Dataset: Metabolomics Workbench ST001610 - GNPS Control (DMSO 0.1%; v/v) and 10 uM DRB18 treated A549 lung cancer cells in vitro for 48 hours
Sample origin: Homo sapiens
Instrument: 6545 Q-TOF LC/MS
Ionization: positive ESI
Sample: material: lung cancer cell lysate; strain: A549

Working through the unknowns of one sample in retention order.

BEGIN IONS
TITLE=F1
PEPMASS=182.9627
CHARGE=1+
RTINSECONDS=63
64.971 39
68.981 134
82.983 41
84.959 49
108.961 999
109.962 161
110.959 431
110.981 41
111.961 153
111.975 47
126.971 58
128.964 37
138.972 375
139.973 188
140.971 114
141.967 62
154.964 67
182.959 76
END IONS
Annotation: Likely inorganic or metal-containing ion.

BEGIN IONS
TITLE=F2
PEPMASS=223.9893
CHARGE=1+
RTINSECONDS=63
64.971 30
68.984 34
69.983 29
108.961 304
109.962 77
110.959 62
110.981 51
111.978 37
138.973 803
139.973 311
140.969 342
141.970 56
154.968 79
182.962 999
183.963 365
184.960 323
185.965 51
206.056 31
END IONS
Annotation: Likely inorganic or metal-containing ion.

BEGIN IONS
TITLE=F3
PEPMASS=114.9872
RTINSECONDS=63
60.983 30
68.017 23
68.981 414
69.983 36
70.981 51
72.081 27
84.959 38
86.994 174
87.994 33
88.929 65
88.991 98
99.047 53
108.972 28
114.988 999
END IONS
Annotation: Likely inorganic or metal-containing ion. A better scan would help confirm this.

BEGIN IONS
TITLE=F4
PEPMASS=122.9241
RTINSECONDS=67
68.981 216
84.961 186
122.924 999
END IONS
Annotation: Likely inorganic or metal-containing ion. A better scan would help confirm this.

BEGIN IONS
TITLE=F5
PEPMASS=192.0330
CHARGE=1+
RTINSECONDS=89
58.995 396 C2H3S+
59.996 82
60.042 195
70.027 92
77.007 65
85.010 115 C4H5S+
86.990 475 C3H3OS+
88.040 622 C3H6NO2+
100.021 999 C4H6NS+ (loss of C2H4O4)
101.003 108
105.000 271 C3H5O2S+ (loss of C3H5NO2)
114.052 79
128.018 159
146.027 978 C5H8NO2S+ (loss of CH2O2)
147.029 110
148.023 194
148.040 139
158.029 86
END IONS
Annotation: Tentatively 2-methyl-1,3-thiazolidine-2,4-dicarboxylic acid, CC1(C(=O)O)NC(C(=O)O)CS1 (C6H9NO4S, [M+H]+). Likely class: Carboxylic acids and derivatives.
Structure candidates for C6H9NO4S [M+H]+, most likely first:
  2-methyl-1,3-thiazolidine-2,4-dicarboxylic acid, CC1(C(=O)O)NC(C(=O)O)CS1 0.57
  2-(carboxymethyl)-1,3-thiazolidine-4-carboxylic acid, O=C(O)CC1NC(C(=O)O)CS1 0.06
  thiomorpholine-3,5-dicarboxylic acid, O=C(O)C1CSCC(C(=O)O)N1 0.06
  thiomorpholine-2,5-dicarboxylic acid, O=C(O)C1CSC(C(=O)O)CN1 0.05
  2-methyl-1,3-thiazolidine-2,5-dicarboxylic acid, CC1(C(=O)O)NCC(C(=O)O)S1 0.04
  other 0.22

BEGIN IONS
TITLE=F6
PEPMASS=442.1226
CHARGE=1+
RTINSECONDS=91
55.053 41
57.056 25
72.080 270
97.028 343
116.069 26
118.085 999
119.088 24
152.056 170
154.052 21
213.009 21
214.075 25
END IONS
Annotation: Small ions: 118.085 C5H12NO2+, 97.028 C5H5O2+, 72.080 C4H10N+.

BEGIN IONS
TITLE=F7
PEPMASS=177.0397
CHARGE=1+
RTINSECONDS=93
56.050 77
57.034 362 C3H5O+
60.080 83
67.055 42
69.033 184 C4H5O+
73.026 77
77.075 73
83.011 212
84.994 43
85.027 501 C4H5O2+ (loss of C2H4O4)
86.032 85
92.079 71
95.013 999 C5H3O2+ (loss of CH6O4)
97.028 142 C5H5O2+ (loss of CH4O4)
105.002 63
111.009 168
113.023 103 C5H5O3+ (loss of CH2O2 + H2O)
129.015 96
END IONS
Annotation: Ion C6H9O6+, likely [M+H]+ of C6H8O6; structure open. A better scan would help confirm this.
Structure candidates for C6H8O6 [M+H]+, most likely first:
  Ascorbic acid, O=C1OC(C(O)CO)C(O)=C1O 0.34
  O=C1OC(CO)C(O)C(O)C1=O 0.04
  other 0.62

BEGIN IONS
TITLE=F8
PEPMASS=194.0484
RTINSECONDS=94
97.027 22
112.020 49
131.036 35
145.047 7
146.025 82
147.032 50
148.033 19
158.026 164 C6H8NO2S+ (loss of 2 H2O)
158.996 12
159.022 12
160.023 51
176.038 238 C6H10NO3S+ (loss of H2O)
177.042 31
194.049 999 precursor
END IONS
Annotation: Best ion formula, uncertain: C6H12NO4S+. This spectrum alone may not be enough to confirm it.

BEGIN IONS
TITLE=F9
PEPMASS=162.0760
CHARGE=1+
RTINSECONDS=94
56.049 160 C3H6N+
60.080 144 C3H10N+
63.005 26
73.029 28
76.019 30
84.044 999 C4H6NO+ (loss of C2H6O3)
85.029 77 C4H5O2+ (loss of C2H7NO2)
85.046 60
86.029 30
86.045 21
102.055 31
102.090 209
103.038 254 C4H7O3+ (loss of C2H5NO)
106.997 22
116.070 245 C5H10NO2+ (loss of CH2O2)
130.048 64
131.048 34
145.055 26
END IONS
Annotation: Tentatively Glutamic acid gamma methyl ester, COC(=O)CCC(N)C(=O)O (C6H11NO4, [M+H]+). Likely class: Carboxylic acids and derivatives.
Structure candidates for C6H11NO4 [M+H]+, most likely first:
  Glutamic acid gamma methyl ester, COC(=O)CCC(N)C(=O)O 0.67
  methyl glutamate, COC(=O)C(N)CCC(=O)O 0.03
  other 0.30

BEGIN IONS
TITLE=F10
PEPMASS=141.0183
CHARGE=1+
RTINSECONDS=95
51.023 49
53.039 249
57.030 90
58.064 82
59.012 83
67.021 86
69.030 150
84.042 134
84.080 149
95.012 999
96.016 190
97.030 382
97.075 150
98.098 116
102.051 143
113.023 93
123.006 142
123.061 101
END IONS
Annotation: Mass differences fit CH2O2 to 95.012. Small ions: 113.023 C5H5O3+, 95.012 C5H3O2+, 59.012 C2H3O2+, 53.039 C4H5+.

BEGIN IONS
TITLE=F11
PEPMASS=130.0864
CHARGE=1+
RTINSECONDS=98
56.049 63 C3H6N+ (loss of C3H6O2)
84.044 385 C4H6NO+ (loss of C2H6O)
84.080 999 C5H10N+ (loss of CH2O2)
85.048 24
85.085 38
87.056 27
90.054 578 C3H8NO2+ (loss of C3H4)
91.058 22
130.086 121 precursor
END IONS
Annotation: Tentatively Pipecolic acid, O=C(O)C1CCCCN1 (C6H11NO2, [M+H]+). Likely class: Carboxylic acids and derivatives.
Structure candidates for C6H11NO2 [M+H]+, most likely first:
  Pipecolic acid, O=C(O)C1CCCCN1 0.67
  other 0.33

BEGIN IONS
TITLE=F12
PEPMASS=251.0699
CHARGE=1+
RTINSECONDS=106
56.047 130
76.020 173
84.044 999 C4H6NO+
85.046 245
102.037 212 C4H8NS+
102.054 210 C4H8NO2+
105.000 363 C3H5O2S+
122.026 540 C3H8NO2S+
124.020 125
130.050 517 C5H8NO3+
142.028 178
143.032 116
148.043 353 C5H10NO2S+
150.041 274
205.061 124
206.120 135
234.043 151 C8H12NO5S+ (loss of NH3)
236.057 170
END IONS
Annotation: Tentatively gamma-Glutamylcysteine, NC(CCC(=O)NC(CS)C(=O)O)C(=O)O (C8H14N2O5S, [M+H]+). Likely class: Carboxylic acids and derivatives.
Structure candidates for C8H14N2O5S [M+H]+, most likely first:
  gamma-Glutamylcysteine, NC(CCC(=O)NC(CS)C(=O)O)C(=O)O 0.58
  glutamylcysteine, NC(CCC(=O)O)C(=O)NC(CS)C(=O)O 0.09
  other 0.33

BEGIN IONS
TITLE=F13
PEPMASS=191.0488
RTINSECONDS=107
58.994 46 C2H3S+
76.019 27
76.039 62 C2H6NO2+
88.020 23
88.040 33 C3H6NO2+
100.018 23
104.997 54
129.001 26
144.094 15
146.027 384 C5H8NO2S+ (loss of CH3NO)
148.030 30
158.025 153
174.021 22 C6H8NO3S+ (loss of NH3)
175.004 27
175.027 28
176.039 183
177.028 13
191.049 999 precursor
END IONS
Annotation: Ion C6H11N2O3S+, likely [M+H]+ of C6H10N2O3S; structure open. Likely class: Carboxylic acids and derivatives. A better scan would help confirm this.
Structure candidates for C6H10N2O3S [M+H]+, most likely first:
  2-[[(4R)-1,3-thiazolidine-4-carbonyl]amino]acetic acid, O=C(O)CNC(=O)C1CSCN1 (in silico) 0.17
  other 0.83

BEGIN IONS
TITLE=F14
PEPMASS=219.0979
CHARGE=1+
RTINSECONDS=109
70.065 115 C4H8N+
72.081 681 C4H10N+
73.084 159
82.065 90 C5H8N+
84.045 999 C4H6NO+
84.081 201 C5H10N+
85.049 129
86.093 135
90.055 862 C3H8NO2+
120.064 115
128.069 236
130.051 387 C5H8NO3+ (loss of C3H7NO2)
131.052 178
156.065 510 C7H10NO3+ (loss of CH5NO2)
156.097 246
157.066 158
202.074 181
203.073 104
END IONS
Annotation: Ion C8H15N2O5+, likely [M+H]+ of C8H14N2O5; structure open. Likely class: Carboxylic acids and derivatives. A better scan would help confirm this.
Structure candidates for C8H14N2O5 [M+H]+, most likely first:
  CC(NC(=O)CCC(N)C(=O)O)C(=O)O 0.32
  3-amino-5-[[(1S)-1-carboxyethyl]amino]-5-oxopentanoic acid, CC(NC(=O)CC(N)CC(=O)O)C(=O)O 0.04
  other 0.64

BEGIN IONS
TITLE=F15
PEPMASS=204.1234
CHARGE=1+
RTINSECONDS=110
60.081 176 C3H10N+
61.083 25
70.065 20
84.083 31
85.028 999 C4H5O2+
86.031 59
116.999 26
126.054 39
133.008 30
142.032 22
144.067 21
144.100 48
145.059 44
160.040 30
163.071 22
204.123 176 precursor
END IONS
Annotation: Composition C9H18NO4+; not identified further. A better scan would help confirm this.

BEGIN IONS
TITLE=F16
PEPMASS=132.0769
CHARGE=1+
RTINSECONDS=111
60.053 40
70.028 78 C3H4NO+ (loss of CH6N2O)
71.014 30
71.034 31
71.046 48
74.024 286 C2H4NO2+ (loss of C2H6N2)
84.077 112
87.057 58
88.019 31
88.039 103 C3H6NO2+ (loss of CH4N2)
90.055 999 C3H8NO2+ (loss of CH2N2)
91.060 102
101.060 43
110.064 39
115.053 29
116.034 49
123.080 63
132.077 292 precursor
END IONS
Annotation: Ion C4H10N3O2+, likely [M+H]+ of C4H9N3O2; structure open. Likely class: Carboxylic acids and derivatives. A better scan would help confirm this.
Structure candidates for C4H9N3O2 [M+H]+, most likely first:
  Creatine, CN(CC(=O)O)C(=N)N 0.33
  2-carbamimidamidopropanoic acid, CC(NC(=N)N)C(=O)O 0.06
  other 0.61

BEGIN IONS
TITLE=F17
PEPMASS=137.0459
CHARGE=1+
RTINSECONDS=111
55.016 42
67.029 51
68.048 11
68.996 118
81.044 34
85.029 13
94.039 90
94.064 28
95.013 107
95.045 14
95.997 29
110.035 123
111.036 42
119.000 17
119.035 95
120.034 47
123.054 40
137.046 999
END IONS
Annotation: [M+H]+ of C5H4N4O; a weak lead is Allopurinol, Oc1ncnc2n[nH]cc12 or something close to it.

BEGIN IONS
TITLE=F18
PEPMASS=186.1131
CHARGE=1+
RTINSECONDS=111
55.055 37 C4H7+
56.048 39
70.065 24
71.049 24
74.023 31 C2H4NO2+
74.059 76 C3H8NO+
84.080 349 C5H10N+
85.084 30
95.050 49
96.053 26
113.063 51
115.049 33
123.076 24
126.091 610 C7H12NO+ (loss of C2H4O2)
141.085 45
143.116 59
168.101 269 C9H14NO2+ (loss of H2O)
186.113 999 precursor
END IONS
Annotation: Ion C9H16NO3+, likely [M+H]+ of C9H15NO3; structure open.

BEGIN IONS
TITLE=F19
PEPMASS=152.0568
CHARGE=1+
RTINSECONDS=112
56.052 16
63.002 13
70.065 19
71.046 27
72.043 20
109.050 27 C4H5N4+ (loss of HNCO)
110.035 151 C4H4N3O+ (loss of CH2N2)
110.075 23
110.976 11
111.036 20
134.048 28
135.030 423 C5H3N4O+ (loss of NH3)
136.033 47
137.035 11
152.056 999 precursor
END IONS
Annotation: Composition C5H6N5O+; not identified further. Likely class: Imidazopyrimidines. A better scan would help confirm this.

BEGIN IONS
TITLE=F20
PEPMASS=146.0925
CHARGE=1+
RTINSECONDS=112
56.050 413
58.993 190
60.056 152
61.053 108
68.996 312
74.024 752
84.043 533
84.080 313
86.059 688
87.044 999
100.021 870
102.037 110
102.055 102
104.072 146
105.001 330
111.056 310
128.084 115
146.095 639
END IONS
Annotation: Small ions: 102.055 C4H8NO2+, 87.044 C4H7O2+, 84.080 C5H10N+, 84.043 C4H6NO+, 74.024 C2H4NO2+, 56.050 C3H6N+. Often a marker: 84.080 (lysine or pipecolate immonium), 84.043 (glutamate or glutamine fragment); isomers are possible.

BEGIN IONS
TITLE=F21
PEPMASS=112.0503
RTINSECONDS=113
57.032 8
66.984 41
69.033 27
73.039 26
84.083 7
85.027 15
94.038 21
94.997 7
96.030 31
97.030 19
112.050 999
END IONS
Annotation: Best ion formula, uncertain: C4H6N3O+. A better scan would help confirm this.

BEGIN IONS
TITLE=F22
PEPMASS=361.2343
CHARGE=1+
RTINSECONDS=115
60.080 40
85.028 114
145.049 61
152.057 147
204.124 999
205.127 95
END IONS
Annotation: Tentative formulas, best first: C17H33N2O6+, score 0.60. Top candidate: [M+H]+ of C17H32N2O6. Under C17H33N2O6+: fragments: 204.124 C9H18NO4+, 145.049 C6H9O4+, 85.028 C4H5O2+, 60.080 C3H10N+.

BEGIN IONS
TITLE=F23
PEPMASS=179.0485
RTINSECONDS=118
76.020 138
78.014 21
116.009 14
162.022 217 C5H8NO3S+ (loss of NH3)
163.018 22
179.049 999 precursor
END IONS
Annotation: [M+H]+ of C5H10N2O3S; probably Cys-gly, NC(CS)C(=O)NCC(=O)O or a near isomer. Likely class: Carboxylic acids and derivatives. A better scan would help confirm this.
Structure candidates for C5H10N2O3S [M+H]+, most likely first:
  Cys-gly, NC(CS)C(=O)NCC(=O)O 0.84
  other 0.16

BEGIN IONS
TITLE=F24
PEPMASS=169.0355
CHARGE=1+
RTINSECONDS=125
53.039 54
55.029 44 C2H3N2+
55.052 65
70.039 45
71.014 42 C3H3O2+ (loss of C2H2N4O)
98.034 240
99.040 40
109.005 46
124.011 85
126.030 434 C4H4N3O2+ (loss of HNCO)
141.041 672 C4H5N4O2+ (loss of CO)
142.028 41
142.048 73
143.044 50
151.026 169 C5H3N4O2+ (loss of H2O)
152.009 492
153.007 104
169.036 999 precursor
END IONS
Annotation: [M+H]+ of C5H4N4O3, probably Uric acid, O=c1[nH]c(=O)c2[nH]c(O)nc2[nH]1. Likely class: Imidazopyrimidines. A better scan would help confirm this.
Structure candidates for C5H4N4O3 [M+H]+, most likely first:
  Uric acid, O=c1[nH]c(=O)c2[nH]c(O)nc2[nH]1 0.83
  2,4-dihydro-1H-pyrazolo[4,3-d]pyrimidine-3,5,7-trione, O=c1[nH]c(=O)c2[nH][nH]c(=O)c2[nH]1 0.03
  other 0.14

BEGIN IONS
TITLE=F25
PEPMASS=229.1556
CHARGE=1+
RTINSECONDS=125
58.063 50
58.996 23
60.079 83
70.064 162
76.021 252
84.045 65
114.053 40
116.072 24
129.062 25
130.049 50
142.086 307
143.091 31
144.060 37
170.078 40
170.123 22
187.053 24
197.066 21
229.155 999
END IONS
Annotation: Composition C11H21N2O3+; not identified further. A better scan would help confirm this.
